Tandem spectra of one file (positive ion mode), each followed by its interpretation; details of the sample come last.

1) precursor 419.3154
57.0707 -> 31 C4H9+
67.0578 -> 2
71.0862 -> 100 C5H11+
85.1017 -> 59 C6H13+
127.1479 -> 5 C9H19+
145.9640 -> 4
148.0669 -> 3
149.0231 -> 99 C8H5O3+
190.9666 -> 3
195.0360 -> 3
261.1496 -> 3
308.7470 -> 3
327.7155 -> 3
Interpretation: Ion C26H43O4+, likely [M+H]+ of C26H42O4; structure open. Likely class: Benzene and substituted derivatives. tR 18.5 min.
Candidates for C26H42O4 [M+H]+, with the chance of each: Diisononyl phthalate, CC(C)CCCCCCOC(=O)c1ccccc1C(=O)OCCCCCCC(C)C 0.30 | Bis(3,5,5-trimethylhexyl) phthalate, CC(CCOC(=O)c1ccccc1C(=O)OCCC(C)CC(C)(C)C)CC(C)(C)C 0.05 | bis(2,4-dimethylheptyl) benzene-1,2-dicarboxylate, CCCC(C)CC(C)COC(=O)c1ccccc1C(=O)OCC(C)CC(C)CCC 0.03 | none of these 0.62

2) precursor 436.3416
57.0706 -> 6 C4H9+
66.0817 -> 4
71.0863 -> 25 C5H11+
73.0290 -> 9 C3H5O2+
87.1157 -> 4
89.0603 -> 17
92.0210 -> 20
94.0424 -> 4
94.0483 -> 4
100.1124 -> 7
146.0029 -> 5
149.0231 -> 100 C8H5O3+
167.0335 -> 6 C8H7O4+
242.1227 -> 7
279.1585 -> 5
366.3467 -> 4
376.2605 -> 25
425.8054 -> 4
Interpretation: Tentatively Diisononyl phthalate, CC(C)CCCCCCOC(=O)c1ccccc1C(=O)OCCCCCCC(C)C or a related isomer (C26H42O4, [M+NH4]+). A better scan would help confirm this. tR 18.5 min.
Candidates for C26H42O4 [M+NH4]+, with the chance of each: Diisononyl phthalate, CC(C)CCCCCCOC(=O)c1ccccc1C(=O)OCCCCCCC(C)C 0.50 | Dinonyl phthalate, CCCCCCCCCOC(=O)c1ccccc1C(=O)OCCCCCCCCC 0.03 | none of these 0.47

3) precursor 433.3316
57.0707 -> 50 C4H9+
71.0862 -> 99 C5H11+
85.1017 -> 70 C6H13+
89.0601 -> 13
92.0182 -> 11
92.0245 -> 14
116.9680 -> 45
117.9715 -> 14
149.0231 -> 100 C8H5O3+
195.0361 -> 37
196.0394 -> 22
197.0404 -> 5
237.0824 -> 16
238.0861 -> 25
238.9996 -> 56
239.0892 -> 5
415.2530 -> 12
416.2571 -> 5
Interpretation: Tentatively 1-O-decyl 2-O-(7-methyloctyl) benzene-1,2-dicarboxylate, CCCCCCCCCCOC(=O)c1ccccc1C(=O)OCCCCCCC(C)C or a related isomer (C27H44O4, [M+H]+). tR 18.5 min.
Candidates for C27H44O4 [M+H]+, with the chance of each: 2-O-decyl 1-O-nonyl benzene-1,2-dicarboxylate, CCCCCCCCCCOC(=O)c1ccccc1C(=O)OCCCCCCCCC 0.11 | CC(C)CCCCCCCOC(=O)c1ccccc1C(=O)OCCCCCCC(C)C 0.05 | 1-O-decyl 2-O-(7-methyloctyl) benzene-1,2-dicarboxylate, CCCCCCCCCCOC(=O)c1ccccc1C(=O)OCCCCCCC(C)C 0.04 | none of these 0.80

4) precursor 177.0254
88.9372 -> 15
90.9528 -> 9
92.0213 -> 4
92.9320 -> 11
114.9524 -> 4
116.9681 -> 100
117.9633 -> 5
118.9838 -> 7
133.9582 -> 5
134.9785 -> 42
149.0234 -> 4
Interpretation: Likely inorganic or metal-containing ion. tR 18.4 min.

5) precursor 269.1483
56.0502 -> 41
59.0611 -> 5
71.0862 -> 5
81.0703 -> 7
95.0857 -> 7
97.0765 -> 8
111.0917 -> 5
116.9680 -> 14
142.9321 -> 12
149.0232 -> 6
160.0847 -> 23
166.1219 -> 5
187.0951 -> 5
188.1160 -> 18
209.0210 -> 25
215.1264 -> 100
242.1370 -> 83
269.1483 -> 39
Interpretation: Fragments with one fitting formula: 111.0917 C6H11N2+, 97.0765 C5H9N2+, 95.0857 C7H11+, 81.0703 C6H9+, 71.0862 C5H11+. tR 19.3 min.

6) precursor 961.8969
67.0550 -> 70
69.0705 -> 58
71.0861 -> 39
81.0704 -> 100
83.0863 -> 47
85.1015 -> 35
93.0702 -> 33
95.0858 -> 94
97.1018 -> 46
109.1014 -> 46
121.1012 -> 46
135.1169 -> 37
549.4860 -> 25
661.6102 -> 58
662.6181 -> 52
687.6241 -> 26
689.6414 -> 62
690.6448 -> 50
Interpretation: Composition C61H118NO6+; not identified further. What was isolated is the M+1 isotope of that ion. tR 19.7 min.

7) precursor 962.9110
67.0550 -> 35 C5H7+
69.0706 -> 39 C5H9+
71.0861 -> 54 C5H11+
81.0704 -> 52 C6H9+
83.0860 -> 45 C6H11+
85.1018 -> 41 C6H13+
95.0859 -> 76 C7H11+
97.1016 -> 25 C7H13+
109.1014 -> 41 C8H13+
121.1014 -> 29 C9H13+
123.1167 -> 21 C9H15+
135.1169 -> 23 C10H15+
549.4854 -> 58
577.5188 -> 33 C37H69O4+
663.6256 -> 42
677.6374 -> 19
689.6428 -> 66
691.6573 -> 100
Interpretation: Composition C61H120NO6+; not identified further. tR 20.1 min.

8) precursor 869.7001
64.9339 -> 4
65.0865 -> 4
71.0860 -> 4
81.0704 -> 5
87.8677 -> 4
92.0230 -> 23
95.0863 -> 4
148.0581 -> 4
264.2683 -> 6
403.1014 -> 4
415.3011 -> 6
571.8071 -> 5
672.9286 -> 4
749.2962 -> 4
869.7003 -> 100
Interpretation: Composition C53H98KO6+; not identified further. This ion alone may not settle the call. tR 18.6 min.

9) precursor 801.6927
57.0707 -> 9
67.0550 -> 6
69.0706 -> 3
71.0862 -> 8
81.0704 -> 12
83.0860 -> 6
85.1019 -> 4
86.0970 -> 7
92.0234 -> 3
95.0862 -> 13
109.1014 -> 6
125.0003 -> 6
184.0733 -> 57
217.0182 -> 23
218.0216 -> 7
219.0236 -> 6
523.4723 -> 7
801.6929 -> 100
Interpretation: Fragments with one fitting formula: 109.1014 C8H13+, 95.0862 C7H11+, 86.0970 C5H12N+, 85.1019 C6H13+, 83.0860 C6H11+, 81.0704 C6H9+, 71.0862 C5H11+, 69.0706 C5H9+. tR 18.5 min.

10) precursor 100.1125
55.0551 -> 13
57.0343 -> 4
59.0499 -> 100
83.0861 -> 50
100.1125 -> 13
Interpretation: Composition C6H14N+; not identified further. Much of the strong signal is not assigned to this ion. tR 18.4 min.

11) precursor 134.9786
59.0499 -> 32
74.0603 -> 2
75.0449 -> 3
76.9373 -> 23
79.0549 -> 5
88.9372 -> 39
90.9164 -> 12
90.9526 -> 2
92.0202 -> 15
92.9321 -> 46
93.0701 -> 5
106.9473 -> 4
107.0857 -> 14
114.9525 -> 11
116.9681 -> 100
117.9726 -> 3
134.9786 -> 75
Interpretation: Likely inorganic or metal-containing ion. tR 18.7 min.

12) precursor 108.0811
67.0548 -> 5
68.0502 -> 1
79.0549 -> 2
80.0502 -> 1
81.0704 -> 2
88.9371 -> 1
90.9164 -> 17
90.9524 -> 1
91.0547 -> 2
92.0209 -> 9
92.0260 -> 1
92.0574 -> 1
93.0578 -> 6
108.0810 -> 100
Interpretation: Composition C7H10N+; not identified further. tR 19.2 min.

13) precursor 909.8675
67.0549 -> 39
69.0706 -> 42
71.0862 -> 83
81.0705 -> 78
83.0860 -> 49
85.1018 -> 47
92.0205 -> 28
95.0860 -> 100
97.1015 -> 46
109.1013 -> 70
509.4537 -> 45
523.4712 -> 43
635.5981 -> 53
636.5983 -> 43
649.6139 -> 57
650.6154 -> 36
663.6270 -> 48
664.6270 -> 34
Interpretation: Composition C57H114NO6+; not identified further. What was isolated is the M+1 isotope of that ion. tR 19.7 min.

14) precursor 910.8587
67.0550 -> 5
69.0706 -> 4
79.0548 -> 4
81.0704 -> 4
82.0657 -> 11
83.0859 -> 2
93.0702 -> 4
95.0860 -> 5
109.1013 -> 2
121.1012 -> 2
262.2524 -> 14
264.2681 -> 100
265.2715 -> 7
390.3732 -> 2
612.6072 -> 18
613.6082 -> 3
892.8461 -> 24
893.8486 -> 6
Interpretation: Best ion formula, uncertain: C60H112NO4+. tR 18.5 min.

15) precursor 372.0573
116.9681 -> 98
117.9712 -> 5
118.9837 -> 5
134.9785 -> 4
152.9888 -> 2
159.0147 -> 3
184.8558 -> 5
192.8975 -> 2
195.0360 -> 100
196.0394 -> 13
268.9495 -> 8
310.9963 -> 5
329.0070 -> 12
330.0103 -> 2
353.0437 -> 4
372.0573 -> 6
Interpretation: Formula candidates: C16H16FKN3O2S+ (65% of fragment height). The first would be C16H16FN3O2S as [M+K]+. tR 18.8 min.

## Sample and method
Acquired on: Q-Exactive MS
Study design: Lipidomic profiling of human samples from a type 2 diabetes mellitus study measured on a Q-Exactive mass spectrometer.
Run details: run type: pooled QC
Title: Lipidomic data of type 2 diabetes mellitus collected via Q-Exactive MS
